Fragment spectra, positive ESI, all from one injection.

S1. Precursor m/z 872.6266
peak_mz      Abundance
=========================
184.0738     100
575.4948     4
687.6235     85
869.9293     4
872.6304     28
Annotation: Likely the lipid PS 42:2 (C48H90NO10P, [M+H]+). Elutes at 9.0 min.
Fragment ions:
m/z 184.0738 C5H15NO4P+
m/z 872.6304 precursor

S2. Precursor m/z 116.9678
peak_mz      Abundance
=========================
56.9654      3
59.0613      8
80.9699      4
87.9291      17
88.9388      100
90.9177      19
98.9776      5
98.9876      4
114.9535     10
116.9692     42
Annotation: Reads as inorganic or metal-containing ion. Elutes at 9.1 min.

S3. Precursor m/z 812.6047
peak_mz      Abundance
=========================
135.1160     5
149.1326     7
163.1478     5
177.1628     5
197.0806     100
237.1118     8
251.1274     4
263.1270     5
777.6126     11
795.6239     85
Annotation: Low-mass fragments fit 163.1478 C12H19+, 149.1326 C11H17+. Elutes at 9.5 min.

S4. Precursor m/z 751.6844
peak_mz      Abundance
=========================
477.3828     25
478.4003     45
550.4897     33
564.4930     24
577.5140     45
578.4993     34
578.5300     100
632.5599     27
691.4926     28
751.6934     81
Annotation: Tentative composition C46H91N2O5+. Another ion of the same compound would help confirm this. Elutes at 9.6 min.

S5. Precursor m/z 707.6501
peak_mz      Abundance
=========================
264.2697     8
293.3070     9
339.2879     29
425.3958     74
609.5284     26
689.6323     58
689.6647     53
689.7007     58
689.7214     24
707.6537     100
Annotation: Composition C45H87O5+; not identified further. Another ion of the same compound would help confirm this. Elutes at 9.7 min.

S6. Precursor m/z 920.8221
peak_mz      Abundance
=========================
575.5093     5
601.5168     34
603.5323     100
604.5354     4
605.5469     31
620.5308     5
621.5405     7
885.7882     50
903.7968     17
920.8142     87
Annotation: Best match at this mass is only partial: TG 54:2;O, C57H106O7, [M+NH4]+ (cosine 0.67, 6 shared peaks). Neutral losses: NH3 to 903.7968, H2O + NH3 to 885.7882. Elutes at 9.8 min.

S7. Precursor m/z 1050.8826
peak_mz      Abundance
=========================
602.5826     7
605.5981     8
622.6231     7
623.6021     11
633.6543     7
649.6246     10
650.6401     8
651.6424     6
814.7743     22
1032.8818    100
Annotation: Tentatively the lipid HexCer 57:3;O4 (C63H119NO10, [M+H]+). Elutes at 9.8 min.
Fragment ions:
m/z 633.6543 C43H85O2+
m/z 651.6424 C46H83O+
m/z 814.7743 C54H102O4+•
m/z 1032.8818 C63H118NO9+

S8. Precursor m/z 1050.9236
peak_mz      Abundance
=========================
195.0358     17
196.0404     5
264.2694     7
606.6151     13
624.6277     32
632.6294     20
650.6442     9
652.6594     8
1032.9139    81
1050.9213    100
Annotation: C64H124NO9+; most likely C64H123NO9 as [M+H]+. No structure assigned. A better scan would help confirm this. Elutes at 10.1 min.
Fragment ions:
m/z 264.2694 C18H34N+
m/z 606.6151 C40H80NO2+
m/z 624.6277 C40H82NO3+
m/z 650.6442 C42H84NO3+
m/z 652.6594 C42H86NO3+
m/z 1032.9139 C64H122NO8+
m/z 1050.9213 precursor
Ranked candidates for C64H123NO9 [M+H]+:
14% CCCCCCCCCCCCCC=CC(O)C(COC1OC(CO)C(O)C(O)C1OC(=O)CCCCCCCCCCCCCCC)NC(=O)CCCCCCCCCCCCCCCCCCCCCCC (in silico)
5% CCCCCCCCCCCCCC=CC(O)C(COC1OC(COC(=O)CCCCCCCCCCCCCCC)C(O)C(O)C1O)NC(=O)CCCCCCCCCCCCCCCCCCCCCCC (in silico)
81% other

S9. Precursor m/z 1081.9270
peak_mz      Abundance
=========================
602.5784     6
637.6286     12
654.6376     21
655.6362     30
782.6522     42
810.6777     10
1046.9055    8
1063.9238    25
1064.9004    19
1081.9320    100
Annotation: C64H125N2O10+; most likely C64H121NO10 as [M+NH4]+. No structure assigned. A better scan would help confirm this. Elutes at 10.1 min.
Fragment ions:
m/z 602.5784 C39H74N2O2+•
m/z 637.6286 C40H81N2O3+
m/z 654.6376 C41H84NO4+
m/z 782.6522 C46H88NO8+
m/z 810.6777 C48H92NO8+
m/z 1063.9238 C64H123N2O9+
m/z 1064.9004 C64H122NO10+
m/z 1081.9320 precursor
Ranked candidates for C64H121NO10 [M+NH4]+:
8% CCCCCCCCCCCCCC=CC(O)C(COC1OC(CO)C(O)C(O)C1O)NC(=O)CCCCCCCCCC=CCCCCCCCCCCCCCCOC(=O)CCCCCCCCCCCCC
4% CCCCCCC=CCCCCCCCCCC(=O)OC1C(OCC(NC(=O)C(O)CCCCCCCCCCCCCCCCCCCC)C(O)C=CCCCCCCCCCCCCC)OC(CO)C(O)C1O
3% CCCCCCCCC=CCCCCCCCC(=O)OCCCCCCCCCCCCCCCCCCCCCCCCCC(=O)NC(COC1OC(CO)C(O)C(O)C1O)C(O)C=CCCCCCCCCC
3% CCCCCCCCC=CCCCCCCCC(=O)OCCCCCCCCCCCCCCCCCCCCCC(=O)NC(COC1OC(CO)C(O)C(O)C1O)C(O)C=CCCCCCCCCCCCCC (in silico)
3% CCCCCCCCC=CCCCCCCCC(=O)OCCCCCCCCCCCCCCCCCCCCCCCC(=O)NC(COC1OC(CO)C(O)C(O)C1O)C(O)C=CCCCCCCCCCCC (in silico)
79% other

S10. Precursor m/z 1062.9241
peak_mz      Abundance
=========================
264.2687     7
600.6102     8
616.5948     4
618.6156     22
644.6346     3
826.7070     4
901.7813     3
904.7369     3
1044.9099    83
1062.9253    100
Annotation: Composition C65H124NO9+; not identified further. Elutes at 10.1 min.

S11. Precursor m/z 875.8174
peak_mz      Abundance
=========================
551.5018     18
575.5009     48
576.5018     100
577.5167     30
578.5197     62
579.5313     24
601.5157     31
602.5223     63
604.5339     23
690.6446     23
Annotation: Tentative composition C55H107N2O5+. Another ion of the same compound would help confirm this. Elutes at 10.8 min.
Fragment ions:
m/z 551.5018 C35H67O4+
m/z 575.5009 C37H67O4+
m/z 576.5018 C36H66NO4+
m/z 577.5167 C37H69O4+
m/z 604.5339 C38H70NO4+
m/z 690.6446 C44H84NO4+

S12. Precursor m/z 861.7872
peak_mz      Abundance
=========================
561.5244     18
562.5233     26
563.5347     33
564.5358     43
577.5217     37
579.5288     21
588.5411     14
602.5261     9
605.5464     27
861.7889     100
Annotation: Tentative composition C55H105O6+. Another ion of the same compound would help confirm this. Elutes at 10.9 min.

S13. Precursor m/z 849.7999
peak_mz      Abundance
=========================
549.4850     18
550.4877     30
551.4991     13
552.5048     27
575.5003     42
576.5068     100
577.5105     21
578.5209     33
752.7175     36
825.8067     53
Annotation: Tentative composition C54H106NO5+. The selected precursor is its M+1 isotope peak. Elutes at 11.0 min.

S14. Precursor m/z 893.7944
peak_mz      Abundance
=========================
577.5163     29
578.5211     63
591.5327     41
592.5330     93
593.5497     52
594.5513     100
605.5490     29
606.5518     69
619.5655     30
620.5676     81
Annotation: Tentative composition C57H106NaO5+. Another ion of the same compound would help confirm this. Elutes at 11.0 min.

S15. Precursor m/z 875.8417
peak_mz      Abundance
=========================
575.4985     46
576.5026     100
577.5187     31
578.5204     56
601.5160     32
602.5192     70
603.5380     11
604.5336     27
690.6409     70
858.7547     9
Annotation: Tentative composition C57H111O5+. Another ion of the same compound would help confirm this. Elutes at 11.5 min.

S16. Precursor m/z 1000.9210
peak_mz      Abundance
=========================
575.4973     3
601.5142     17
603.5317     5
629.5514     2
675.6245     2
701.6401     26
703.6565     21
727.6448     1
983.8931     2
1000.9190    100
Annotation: Tentative composition C64H120NO6+. The selected precursor is its M+2 isotope peak. Elutes at 11.6 min.

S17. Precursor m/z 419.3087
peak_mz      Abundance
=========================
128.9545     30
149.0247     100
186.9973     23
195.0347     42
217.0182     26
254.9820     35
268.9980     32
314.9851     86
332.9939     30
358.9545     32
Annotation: Not annotated. Elutes at 12.9 min.

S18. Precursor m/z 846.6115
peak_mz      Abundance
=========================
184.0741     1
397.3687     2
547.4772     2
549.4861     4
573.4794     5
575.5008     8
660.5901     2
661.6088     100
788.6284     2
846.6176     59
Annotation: Tentative composition C46H89NO10P+. Likely class: Glycerophospholipids. Elutes at 17.9 min.
Fragment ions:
m/z 575.5008 C37H67O4+
m/z 846.6176 precursor

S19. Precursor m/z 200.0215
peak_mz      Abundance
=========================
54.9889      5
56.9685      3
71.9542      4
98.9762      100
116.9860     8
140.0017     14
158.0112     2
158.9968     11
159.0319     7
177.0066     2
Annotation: Likely calcium adduct ion: CaC6H10NO4+. Elutes at 18.0 min.

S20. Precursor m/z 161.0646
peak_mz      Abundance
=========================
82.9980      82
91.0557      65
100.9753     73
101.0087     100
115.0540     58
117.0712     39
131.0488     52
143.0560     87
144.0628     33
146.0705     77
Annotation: Neutral losses: H2O to 143.0560. Elutes at 18.4 min.

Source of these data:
Species: Mus musculus
Method: positive ion mode
Genotype: db/db diabetic
Health: diabetic
Material: Sciatic Nerve
Title: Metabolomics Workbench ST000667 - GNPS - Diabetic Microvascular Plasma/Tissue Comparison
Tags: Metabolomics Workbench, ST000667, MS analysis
